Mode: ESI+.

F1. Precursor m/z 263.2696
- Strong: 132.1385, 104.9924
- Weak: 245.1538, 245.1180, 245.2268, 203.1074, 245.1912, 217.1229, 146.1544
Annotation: Tentative composition C14H35N2O2+. Retention 16.3 min.
Assigned peaks: 132.1385 C7H18NO+ loss of C7H17NO

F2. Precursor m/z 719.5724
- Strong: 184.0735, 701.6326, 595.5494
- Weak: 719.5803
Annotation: A weak lead: SM 34:1;O3, C39H79N2O7P, [M+H]+. This scan alone may not settle the call. Retention 17.5 min.
Assigned peaks: 184.0735 C5H15NO4P+

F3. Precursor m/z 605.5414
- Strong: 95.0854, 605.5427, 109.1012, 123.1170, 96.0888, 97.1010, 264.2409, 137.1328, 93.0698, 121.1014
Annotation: Low-mass fragments fit 137.1328 C10H17+, 123.1170 C9H15+, 121.1014 C9H13+, 109.1012 C8H13+, 97.1010 C7H13+, 95.0854 C7H11+, 93.0698 C7H9+. Ranked ion formulas (unconfirmed): C41H69N2O+, score 0.09. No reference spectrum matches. Retention 17.3 min.

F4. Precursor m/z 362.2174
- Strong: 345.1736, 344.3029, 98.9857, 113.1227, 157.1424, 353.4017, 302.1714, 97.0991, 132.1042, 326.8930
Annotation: The ion is C17H32NO7+. This scan alone may not settle the call. Retention 16.6 min.

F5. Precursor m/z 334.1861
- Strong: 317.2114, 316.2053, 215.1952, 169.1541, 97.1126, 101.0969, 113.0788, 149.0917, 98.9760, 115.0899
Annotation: Low-mass fragments fit 149.0917 C5H13N2O3+. No formula scored well. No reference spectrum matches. Retention 16.8 min.

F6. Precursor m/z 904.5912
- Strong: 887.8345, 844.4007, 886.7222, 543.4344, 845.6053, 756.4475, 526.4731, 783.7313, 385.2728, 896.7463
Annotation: Tentative composition C47H87NO13P+. Retention 17.1 min.

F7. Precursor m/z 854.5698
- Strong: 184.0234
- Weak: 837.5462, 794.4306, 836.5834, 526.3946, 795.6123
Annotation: A weak lead: PC 42:10, C50H80NO8P, [M+H]+. This scan alone may not settle the call. Retention 16.5 min.
Assigned peaks: 184.0234 C7H6NO5+; 837.5462 C50H78O8P+ loss of NH3

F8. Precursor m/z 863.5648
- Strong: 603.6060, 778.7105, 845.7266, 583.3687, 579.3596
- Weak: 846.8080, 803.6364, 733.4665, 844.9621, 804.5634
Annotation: C45H84O13P+; most likely C45H83O13P as [M+H]+. No structure assigned. This scan alone may not settle the call. Retention 17.3 min.
Assigned peaks: 603.6060 C41H79O2+; 733.4665 C38H70O11P+ loss of C7H14O2

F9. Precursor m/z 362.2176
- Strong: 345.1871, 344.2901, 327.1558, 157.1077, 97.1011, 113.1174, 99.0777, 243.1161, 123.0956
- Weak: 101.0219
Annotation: The ion is C17H32NO7+. This scan alone may not settle the call. Retention 16.3 min.

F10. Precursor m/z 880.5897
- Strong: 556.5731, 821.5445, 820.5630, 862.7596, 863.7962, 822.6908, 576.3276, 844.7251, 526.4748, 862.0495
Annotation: Tentative composition C45H87NO13P+. This scan alone may not settle the call. Retention 17.2 min.
Assigned peaks: 821.5445 C42H80NO12P+•

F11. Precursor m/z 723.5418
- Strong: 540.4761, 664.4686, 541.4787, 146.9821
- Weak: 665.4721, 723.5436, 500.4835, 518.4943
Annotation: A weak lead: SM 34:2;O2, C39H77N2O6P, [M+Na]+. Retention 16.3 min.
Assigned peaks: 146.9821 C2H5NaO4P+; 664.4686 C36H68NNaO6P+ loss of C3H9N; 723.5436 precursor

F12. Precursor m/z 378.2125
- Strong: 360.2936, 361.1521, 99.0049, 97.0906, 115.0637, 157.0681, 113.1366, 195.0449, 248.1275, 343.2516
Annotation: No formula scored well. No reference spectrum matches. Retention 16.5 min.

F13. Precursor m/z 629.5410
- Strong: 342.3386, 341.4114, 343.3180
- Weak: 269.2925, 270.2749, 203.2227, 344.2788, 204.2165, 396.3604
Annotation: Tentative composition C41H71O4+. The selected precursor is its M+2 isotope peak. Retention 17.0 min.

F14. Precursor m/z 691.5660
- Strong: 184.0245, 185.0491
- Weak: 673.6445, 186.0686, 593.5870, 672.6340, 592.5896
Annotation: Reads as inorganic or metal-containing ion. This scan alone may not settle the call. Retention 17.1 min.

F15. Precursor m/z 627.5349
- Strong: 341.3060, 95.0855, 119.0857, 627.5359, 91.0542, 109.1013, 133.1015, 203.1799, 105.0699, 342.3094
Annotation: Tentative composition C41H71O4+. Retention 16.9 min.
Assigned peaks: 91.0542 C7H7+; 95.0855 C7H11+; 105.0699 C8H9+; 109.1013 C8H13+; 119.0857 C9H11+; 133.1015 C10H13+; 203.1799 C15H23+; 341.3060 C21H41O3+; 627.5359 precursor

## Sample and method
Species: Homo sapiens
Mass spectrometer: LTQ Velos ETD
Material: blood plasma
Method: LC-MS/MS lipidomics positive mode
Clinical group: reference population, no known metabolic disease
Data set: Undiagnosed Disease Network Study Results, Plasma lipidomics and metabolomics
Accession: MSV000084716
